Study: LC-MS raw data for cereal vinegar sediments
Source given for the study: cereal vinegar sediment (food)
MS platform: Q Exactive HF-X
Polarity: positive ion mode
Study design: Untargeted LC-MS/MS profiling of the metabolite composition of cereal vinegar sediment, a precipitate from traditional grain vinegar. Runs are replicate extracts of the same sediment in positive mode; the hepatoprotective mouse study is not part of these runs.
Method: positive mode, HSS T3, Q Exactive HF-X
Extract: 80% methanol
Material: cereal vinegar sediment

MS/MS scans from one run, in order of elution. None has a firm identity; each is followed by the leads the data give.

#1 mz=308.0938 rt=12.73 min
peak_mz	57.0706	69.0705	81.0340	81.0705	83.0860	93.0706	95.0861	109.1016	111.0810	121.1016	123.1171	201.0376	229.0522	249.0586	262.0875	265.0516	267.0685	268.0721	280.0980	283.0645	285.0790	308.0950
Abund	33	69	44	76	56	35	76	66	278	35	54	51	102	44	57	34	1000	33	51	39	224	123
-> Small ions: 123.1171 C9H15+, 111.0810 C7H11O+, 109.1016 C8H13+, 95.0861 C7H11+, 83.0860 C6H11+, 81.0705 C6H9+, 69.0705 C5H9+. No formula scored well. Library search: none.

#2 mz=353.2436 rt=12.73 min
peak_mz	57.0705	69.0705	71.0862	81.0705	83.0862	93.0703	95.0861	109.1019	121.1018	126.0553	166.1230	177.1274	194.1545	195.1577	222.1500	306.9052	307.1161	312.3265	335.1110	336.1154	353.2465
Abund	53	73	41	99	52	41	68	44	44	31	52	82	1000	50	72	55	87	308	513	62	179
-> Small ions: 95.0861 C7H11+, 83.0862 C6H11+, 81.0705 C6H9+, 69.0705 C5H9+, 57.0705 C4H9+. No formula scored well. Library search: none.

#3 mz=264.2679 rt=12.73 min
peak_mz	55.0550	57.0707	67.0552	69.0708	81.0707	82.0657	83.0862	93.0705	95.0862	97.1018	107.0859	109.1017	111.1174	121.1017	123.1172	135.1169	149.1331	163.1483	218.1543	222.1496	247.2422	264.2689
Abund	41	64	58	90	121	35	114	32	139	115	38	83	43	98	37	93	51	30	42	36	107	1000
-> A weak lead: FA 18:1 amide, C18H35NO, [M+H-H2O]+. (p = 0.52).
Assigned peaks: 55.0550 C4H7+; 57.0707 C4H9+; 67.0552 C5H7+ (loss of C13H27N); 69.0708 C5H9+ (loss of C13H25N); 81.0707 C6H9+ (loss of C12H25N); 82.0657 C5H8N+ (loss of C13H26); 83.0862 C6H11+ (loss of C12H23N); 93.0705 C7H9+ (loss of C11H25N); 95.0862 C7H11+ (loss of C11H23N); 97.1018 C7H13+ (loss of C11H21N); 107.0859 C8H11+ (loss of C10H23N); 109.1017 C8H13+ (loss of C10H21N); 111.1174 C8H15+ (loss of C10H19N); 121.1017 C9H13+ (loss of C9H21N); 123.1172 C9H15+ (loss of C9H19N); 135.1169 C10H15+ (loss of C8H19N); 149.1331 C11H17+ (loss of C7H17N); 163.1483 C12H19+ (loss of C6H15N); 247.2422 C18H31+ (loss of NH3); 264.2689 precursor

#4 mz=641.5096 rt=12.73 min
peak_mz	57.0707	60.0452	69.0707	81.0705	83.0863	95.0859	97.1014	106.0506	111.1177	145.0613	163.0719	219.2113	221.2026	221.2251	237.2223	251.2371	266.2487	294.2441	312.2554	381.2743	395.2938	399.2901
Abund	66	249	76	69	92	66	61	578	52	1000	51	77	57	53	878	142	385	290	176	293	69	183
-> Ion C36H69N2O7+, likely [M+H]+ of C36H68N2O7; structure open. Likely class: Carboxylic acids and derivatives. (p = 0.99).
Possible structures for C36H68N2O7 [M+H]+ (probability): 10% CC(C)CCCCCCCCCCCC(=O)OC(CCCCCCCCCCC(C)C)CC(=O)NCC(=O)NC(CO)C(=O)O; 8% Topostin D (D640), CCCCCCCCCCCCCC(CC(=O)NCC(=O)NC(CO)C(=O)O)OC(=O)CCCCCCCCCCCC(C)C; 82% something else
Assigned peaks: 57.0707 C4H9+; 60.0452 C2H6NO+; 69.0707 C5H9+; 81.0705 C6H9+; 83.0863 C6H11+; 95.0859 C7H11+; 97.1014 C7H13+; 106.0506 C3H8NO3+; 111.1177 C8H15+; 145.0613 C5H9N2O3+; 163.0719 C5H11N2O4+; 219.2113 C16H27+; 221.2026 C14H25N2+; 237.2223 C16H29O+; 251.2371 C17H31O+; 266.2487 C17H32NO+; 294.2441 C18H32NO2+; 312.2554 C18H34NO3+

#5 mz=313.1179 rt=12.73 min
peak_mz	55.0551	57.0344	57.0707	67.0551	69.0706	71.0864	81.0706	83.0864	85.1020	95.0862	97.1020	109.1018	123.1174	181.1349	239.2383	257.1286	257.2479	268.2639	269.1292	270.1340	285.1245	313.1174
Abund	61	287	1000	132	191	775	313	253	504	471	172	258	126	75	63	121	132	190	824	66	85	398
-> Mass differences fit CO2 to 269.1292. Ranked ion formulas (unconfirmed): C17H17N2O4+ 0.75. Top candidate: [M+H]+ of C17H16N2O4. Under C17H17N2O4+: assigned ions: 285.1245 C16H17N2O3+, 269.1292 C16H17N2O2+, 95.0862 C7H11+, 83.0864 C6H11+, 81.0706 C6H9+, 71.0864 C5H11+, 69.0706 C5H9+, 67.0551 C5H7+, 57.0707 C4H9+, 57.0344 C3H5O+, 55.0551 C4H7+. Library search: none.

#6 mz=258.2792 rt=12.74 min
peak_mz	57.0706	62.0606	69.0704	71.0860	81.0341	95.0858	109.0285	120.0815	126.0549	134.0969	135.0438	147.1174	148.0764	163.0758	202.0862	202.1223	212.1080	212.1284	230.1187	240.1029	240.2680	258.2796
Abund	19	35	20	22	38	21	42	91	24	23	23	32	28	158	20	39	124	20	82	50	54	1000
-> Tentative composition C16H36NO+.

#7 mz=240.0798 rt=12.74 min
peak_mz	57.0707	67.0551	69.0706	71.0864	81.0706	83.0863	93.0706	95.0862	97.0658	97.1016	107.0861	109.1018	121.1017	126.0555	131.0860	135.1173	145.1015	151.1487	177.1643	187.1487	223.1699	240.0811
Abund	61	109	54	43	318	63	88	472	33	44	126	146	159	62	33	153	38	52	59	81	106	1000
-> Ranked ion formulas (unconfirmed): C10H14N3O2S+ 0.62. Top candidate: [M+H]+ of C10H13N3O2S. Under C10H14N3O2S+: assigned ions: 126.0555 C6H8NO2+, 121.1017 C9H13+, 109.1018 C8H13+, 107.0861 C8H11+, 97.1016 C7H13+, 97.0658 C6H9O+, 95.0862 C7H11+, 93.0706 C7H9+, 83.0863 C6H11+, 81.0706 C6H9+, 71.0864 C5H11+, 69.0706 C5H9+, 67.0551 C5H7+, 57.0707 C4H9+. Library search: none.

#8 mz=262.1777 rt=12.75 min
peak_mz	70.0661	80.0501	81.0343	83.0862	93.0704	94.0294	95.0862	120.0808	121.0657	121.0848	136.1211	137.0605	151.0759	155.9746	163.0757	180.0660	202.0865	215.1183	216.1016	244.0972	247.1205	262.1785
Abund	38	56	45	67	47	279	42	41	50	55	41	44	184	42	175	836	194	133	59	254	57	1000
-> The ion is C14H25NNaO2+. This ion alone may not settle the call.

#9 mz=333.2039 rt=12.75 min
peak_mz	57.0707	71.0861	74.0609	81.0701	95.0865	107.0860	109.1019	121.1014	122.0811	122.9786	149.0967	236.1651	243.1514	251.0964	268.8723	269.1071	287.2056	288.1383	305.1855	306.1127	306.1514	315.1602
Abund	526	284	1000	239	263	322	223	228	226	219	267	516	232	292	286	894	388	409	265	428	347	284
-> Small ions: 149.0967 C10H13O+, 121.1014 C9H13+, 109.1019 C8H13+, 107.0860 C8H11+, 95.0865 C7H11+, 81.0701 C6H9+, 74.0609 C3H8NO+, 71.0861 C5H11+, 57.0707 C4H9+. No formula scored well. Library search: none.

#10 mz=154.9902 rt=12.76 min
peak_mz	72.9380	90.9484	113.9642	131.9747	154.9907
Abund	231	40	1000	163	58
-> Reads as inorganic or metal-containing ion. (p = 0.80)

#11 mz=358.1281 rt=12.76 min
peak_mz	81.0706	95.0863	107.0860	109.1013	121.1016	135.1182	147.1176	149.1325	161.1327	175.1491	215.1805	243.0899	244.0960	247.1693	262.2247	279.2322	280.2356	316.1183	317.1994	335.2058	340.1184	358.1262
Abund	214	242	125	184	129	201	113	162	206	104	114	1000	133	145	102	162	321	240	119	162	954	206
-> Mass differences fit H2O to 340.1184, C2H2O to 316.1183. Small ions: 161.1327 C12H17+, 147.1176 C11H15+, 121.1016 C9H13+, 109.1013 C8H13+, 107.0860 C8H11+, 95.0863 C7H11+, 81.0706 C6H9+. No formula scored well. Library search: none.

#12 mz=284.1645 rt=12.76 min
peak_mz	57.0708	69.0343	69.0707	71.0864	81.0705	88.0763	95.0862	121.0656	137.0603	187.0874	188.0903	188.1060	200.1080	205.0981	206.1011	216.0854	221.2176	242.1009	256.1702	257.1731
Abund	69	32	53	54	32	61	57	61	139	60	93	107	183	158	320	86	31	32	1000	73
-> Tentative composition C18H22NO2+. (p = 0.84).
Assigned peaks: 57.0708 C4H9+; 69.0707 C5H9+; 71.0864 C5H11+; 88.0763 C4H10NO+ (loss of C14H12O); 95.0862 C7H11+ (loss of C11H11NO2); 121.0656 C8H9O+ (loss of C10H13NO); 137.0603 C8H9O2+ (loss of C10H13N); 200.1080 C13H14NO+ (loss of C5H8O); 256.1702 C17H22NO+ (loss of CO)

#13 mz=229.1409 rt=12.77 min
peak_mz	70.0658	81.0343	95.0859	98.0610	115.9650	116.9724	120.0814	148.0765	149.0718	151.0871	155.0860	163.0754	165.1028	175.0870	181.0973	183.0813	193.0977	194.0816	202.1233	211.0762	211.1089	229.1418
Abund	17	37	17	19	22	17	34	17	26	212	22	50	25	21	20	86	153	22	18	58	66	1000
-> No formula scored well. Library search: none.

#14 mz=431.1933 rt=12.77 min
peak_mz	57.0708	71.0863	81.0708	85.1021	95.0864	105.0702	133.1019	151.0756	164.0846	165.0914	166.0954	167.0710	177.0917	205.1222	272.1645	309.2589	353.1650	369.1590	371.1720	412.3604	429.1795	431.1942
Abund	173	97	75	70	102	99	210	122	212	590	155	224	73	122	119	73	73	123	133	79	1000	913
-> Small ions: 133.1019 C10H13+, 105.0702 C8H9+, 95.0864 C7H11+, 85.1021 C6H13+, 81.0708 C6H9+, 71.0863 C5H11+. No formula scored well. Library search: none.

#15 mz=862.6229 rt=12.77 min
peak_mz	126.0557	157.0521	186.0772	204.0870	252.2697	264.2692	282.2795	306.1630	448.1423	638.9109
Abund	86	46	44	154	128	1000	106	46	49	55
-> A weak lead: Hex2Cer 34:1;O2, C46H87NO13, [M+H]+. (p = 0.51).
Assigned peaks: 126.0557 C6H8NO2+; 186.0772 C8H12NO4+; 204.0870 C8H14NO5+; 252.2697 C17H34N+; 264.2692 C18H34N+; 282.2795 C18H36NO+

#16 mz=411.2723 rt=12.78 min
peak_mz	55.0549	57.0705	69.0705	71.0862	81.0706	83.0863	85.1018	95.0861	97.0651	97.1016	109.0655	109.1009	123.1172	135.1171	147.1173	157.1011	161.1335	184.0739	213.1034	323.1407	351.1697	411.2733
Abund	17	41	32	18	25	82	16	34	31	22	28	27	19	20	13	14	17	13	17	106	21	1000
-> Small ions: 161.1335 C12H17+, 147.1173 C11H15+, 135.1171 C10H15+, 123.1172 C9H15+, 109.0655 C7H9O+, 97.1016 C7H13+, 97.0651 C6H9O+, 95.0861 C7H11+, 85.1018 C6H13+, 83.0863 C6H11+, 81.0706 C6H9+, 71.0862 C5H11+, 69.0705 C5H9+, 57.0705 C4H9+, 55.0549 C4H7+. No formula scored well. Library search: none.

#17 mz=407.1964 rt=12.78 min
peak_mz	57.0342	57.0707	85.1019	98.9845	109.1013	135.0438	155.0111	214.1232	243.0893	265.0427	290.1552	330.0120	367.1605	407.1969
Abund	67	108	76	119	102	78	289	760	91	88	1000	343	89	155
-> Small ions: 109.1013 C8H13+, 85.1019 C6H13+, 57.0342 C3H5O+. No formula scored well. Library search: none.

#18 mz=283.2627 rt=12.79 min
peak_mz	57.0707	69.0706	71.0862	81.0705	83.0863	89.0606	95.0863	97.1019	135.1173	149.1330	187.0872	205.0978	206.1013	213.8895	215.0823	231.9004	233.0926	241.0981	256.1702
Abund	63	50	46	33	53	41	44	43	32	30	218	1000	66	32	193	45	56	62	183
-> Tentative composition C18H35O2+. Some main peaks are unassigned, so the spectrum may be mixed.

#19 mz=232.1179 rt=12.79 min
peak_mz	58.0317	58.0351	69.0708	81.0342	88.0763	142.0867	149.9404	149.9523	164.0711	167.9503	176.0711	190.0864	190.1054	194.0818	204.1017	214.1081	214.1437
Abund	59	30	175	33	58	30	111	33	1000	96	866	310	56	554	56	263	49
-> Tentative composition C10H18NO5+.

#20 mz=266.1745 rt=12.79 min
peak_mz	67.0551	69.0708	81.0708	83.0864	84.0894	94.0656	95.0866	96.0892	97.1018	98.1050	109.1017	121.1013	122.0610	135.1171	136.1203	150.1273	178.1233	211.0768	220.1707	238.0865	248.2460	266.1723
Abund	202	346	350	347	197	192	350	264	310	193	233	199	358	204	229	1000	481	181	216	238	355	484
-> The ion is C15H24NO3+. (p = 0.96).
Assigned peaks: 67.0551 C5H7+ (loss of C10H17NO3); 69.0708 C5H9+ (loss of C10H15NO3); 81.0708 C6H9+ (loss of C9H15NO3); 83.0864 C6H11+ (loss of C9H13NO3); 95.0866 C7H11+ (loss of C8H13NO3); 97.1018 C7H13+ (loss of C8H11NO3); 109.1017 C8H13+ (loss of C7H11NO3); 121.1013 C9H13+ (loss of C6H11NO3); 135.1171 C10H15+ (loss of C5H9NO3); 178.1233 C11H16NO+ (loss of C4H8O2); 220.1707 C14H22NO+ (loss of CH2O2)

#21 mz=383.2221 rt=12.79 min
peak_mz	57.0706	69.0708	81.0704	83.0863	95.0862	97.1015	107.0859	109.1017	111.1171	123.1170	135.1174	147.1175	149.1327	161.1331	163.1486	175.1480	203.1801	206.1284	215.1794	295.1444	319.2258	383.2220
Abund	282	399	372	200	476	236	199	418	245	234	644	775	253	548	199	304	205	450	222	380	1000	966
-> Small ions: 163.1486 C12H19+, 161.1331 C12H17+, 149.1327 C11H17+, 147.1175 C11H15+, 135.1174 C10H15+, 123.1170 C9H15+, 111.1171 C8H15+, 109.1017 C8H13+, 107.0859 C8H11+, 97.1015 C7H13+, 95.0862 C7H11+, 83.0863 C6H11+, 81.0704 C6H9+, 57.0706 C4H9+. No formula scored well. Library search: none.

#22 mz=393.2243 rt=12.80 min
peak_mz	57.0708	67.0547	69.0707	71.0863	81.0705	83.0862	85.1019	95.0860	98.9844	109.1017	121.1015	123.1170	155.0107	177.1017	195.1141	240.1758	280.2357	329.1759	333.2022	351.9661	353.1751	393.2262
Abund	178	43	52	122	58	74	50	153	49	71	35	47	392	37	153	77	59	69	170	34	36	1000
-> Tentative composition C20H34NaO6+. The call may need more than this one scan. (p = 0.63).
Possible structures for C20H34O6 [M+Na]+ (probability): 29% TXB2, CCCCCC(O)C=CC1OC(O)CC(O)C1CC=CCCCC(=O)O; 4% 6-keto-PGF1a, CCCCCC(O)C=CC1C(O)CC(O)C1CC(=O)CCCCC(=O)O; 67% something else
Assigned peaks: 57.0708 C4H9+; 67.0547 C5H7+; 69.0707 C5H9+; 71.0863 C5H11+; 81.0705 C6H9+; 83.0862 C6H11+; 85.1019 C6H13+; 95.0860 C7H11+; 109.1017 C8H13+; 121.1015 C9H13+; 123.1170 C9H15+; 393.2262 precursor
